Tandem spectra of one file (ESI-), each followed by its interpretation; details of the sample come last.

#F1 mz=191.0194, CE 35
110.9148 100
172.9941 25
Best ion formula, uncertain: C6H7O7-. Some main peaks are unassigned, so the spectrum may be mixed. Elutes at 14.7 min.

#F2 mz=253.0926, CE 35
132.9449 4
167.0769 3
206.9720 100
Best ion formula, uncertain: C9H17O8-. Some main peaks are unassigned, so the spectrum may be mixed. Elutes at 14.8 min.

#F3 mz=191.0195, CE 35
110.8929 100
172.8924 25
Ion formula C6H7O7-; adduct and structure open. A better scan would help confirm this. Some main peaks are unassigned, so the spectrum may be mixed. The spectrum may be mixed. Elutes at 14.8 min.

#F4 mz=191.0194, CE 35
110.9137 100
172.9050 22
Best ion formula, uncertain: C6H7O7-. A better scan would help confirm this. Some main peaks are unassigned, so the spectrum may be mixed. The spectrum may be mixed. Elutes at 14.8 min.

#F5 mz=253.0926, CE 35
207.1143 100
Best ion formula, uncertain: C9H17O8-. A better scan would help confirm this. Some main peaks are unassigned, so the spectrum may be mixed. Elutes at 14.8 min.

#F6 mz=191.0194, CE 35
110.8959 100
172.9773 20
Reads as inorganic or metal-containing ion. Estimated probability 0.80. The spectrum may be mixed. Elutes at 14.8 min.

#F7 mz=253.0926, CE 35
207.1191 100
Best ion formula, uncertain: C9H17O8-. A better scan would help confirm this. Some main peaks are unassigned, so the spectrum may be mixed. Elutes at 14.8 min.

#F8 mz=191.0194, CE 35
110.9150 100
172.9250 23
Ion formula C6H7O7-; adduct and structure open. A better scan would help confirm this. Some main peaks are unassigned, so the spectrum may be mixed. The spectrum may be mixed. Elutes at 14.9 min.

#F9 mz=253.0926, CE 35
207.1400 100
Best ion formula, uncertain: C9H17O8-. A better scan would help confirm this. Some main peaks are unassigned, so the spectrum may be mixed. Elutes at 14.9 min.

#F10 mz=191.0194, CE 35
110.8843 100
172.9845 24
Ion formula C6H7O7-; adduct and structure open. A better scan would help confirm this. Some main peaks are unassigned, so the spectrum may be mixed. The spectrum may be mixed. Elutes at 14.9 min.

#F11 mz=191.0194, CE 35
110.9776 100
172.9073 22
Best ion formula, uncertain: C6H7O7-. A better scan would help confirm this. Some main peaks are unassigned, so the spectrum may be mixed. The spectrum may be mixed. Elutes at 14.9 min.

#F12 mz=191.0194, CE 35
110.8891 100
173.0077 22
Best ion formula, uncertain: C6H7O7-. Some main peaks are unassigned, so the spectrum may be mixed. The spectrum may be mixed. Elutes at 14.9 min.

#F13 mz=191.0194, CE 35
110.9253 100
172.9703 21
Best ion formula, uncertain: C6H7O7-. A better scan would help confirm this. Some main peaks are unassigned, so the spectrum may be mixed. The spectrum may be mixed. Elutes at 15.0 min.

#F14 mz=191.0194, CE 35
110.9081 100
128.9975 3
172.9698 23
Best ion formula, uncertain: C6H7O7-. A better scan would help confirm this. Some main peaks are unassigned, so the spectrum may be mixed. Elutes at 15.0 min.

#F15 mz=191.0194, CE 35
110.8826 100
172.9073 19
Best ion formula, uncertain: C6H7O7-. A better scan would help confirm this. Some main peaks are unassigned, so the spectrum may be mixed. The spectrum may be mixed. Elutes at 15.0 min.

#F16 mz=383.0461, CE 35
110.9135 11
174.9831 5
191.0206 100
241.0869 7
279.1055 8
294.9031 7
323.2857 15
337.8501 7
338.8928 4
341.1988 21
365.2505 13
Possibly a dimer of the ion at 191.0206. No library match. Candidate ion formulas, none certain: C12H15O14- (24% of fragment height). Elutes at 15.0 min.

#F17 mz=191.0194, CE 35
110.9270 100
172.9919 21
Best ion formula, uncertain: C6H7O7-. A better scan would help confirm this. Some main peaks are unassigned, so the spectrum may be mixed. The spectrum may be mixed. Elutes at 15.1 min.

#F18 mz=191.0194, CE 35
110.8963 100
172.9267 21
Best ion formula, uncertain: C6H7O7-. A better scan would help confirm this. Some main peaks are unassigned, so the spectrum may be mixed. The spectrum may be mixed. Elutes at 15.1 min.

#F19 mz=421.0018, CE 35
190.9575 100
Reads as inorganic or metal-containing ion. A better scan would help confirm this. Estimated probability 0.78. Elutes at 15.1 min.

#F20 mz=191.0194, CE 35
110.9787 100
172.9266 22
Best ion formula, uncertain: C6H7O7-. A better scan would help confirm this. Some main peaks are unassigned, so the spectrum may be mixed. The spectrum may be mixed. Elutes at 15.2 min.

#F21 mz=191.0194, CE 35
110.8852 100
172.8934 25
Best ion formula, uncertain: C6H7O7-. A better scan would help confirm this. Some main peaks are unassigned, so the spectrum may be mixed. The spectrum may be mixed. Elutes at 15.2 min.

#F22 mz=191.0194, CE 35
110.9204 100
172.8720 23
Best ion formula, uncertain: C6H7O7-. A better scan would help confirm this. Some main peaks are unassigned, so the spectrum may be mixed. Elutes at 15.2 min.

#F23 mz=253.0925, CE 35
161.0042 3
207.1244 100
Best ion formula, uncertain: C9H17O8-. A better scan would help confirm this. Some main peaks are unassigned, so the spectrum may be mixed. Elutes at 15.2 min.

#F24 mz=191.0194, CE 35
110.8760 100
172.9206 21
Best ion formula, uncertain: C6H7O7-. A better scan would help confirm this. Some main peaks are unassigned, so the spectrum may be mixed. The spectrum may be mixed. Elutes at 15.2 min.

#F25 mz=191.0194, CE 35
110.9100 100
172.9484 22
Best ion formula, uncertain: C6H7O7-. A better scan would help confirm this. Some main peaks are unassigned, so the spectrum may be mixed. The spectrum may be mixed. Elutes at 15.3 min.

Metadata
Listed for the study as a whole: Petroselinum crispum, blank sample
Acquired on: LTQ-FT (Thermo Fisher Scientific)
Sample: cultivar: Paramount; tissue: shoot; organism: Petroselinum crispum; treatment: cultivation shelf grown
Dataset: LC-MS analysis of parsley
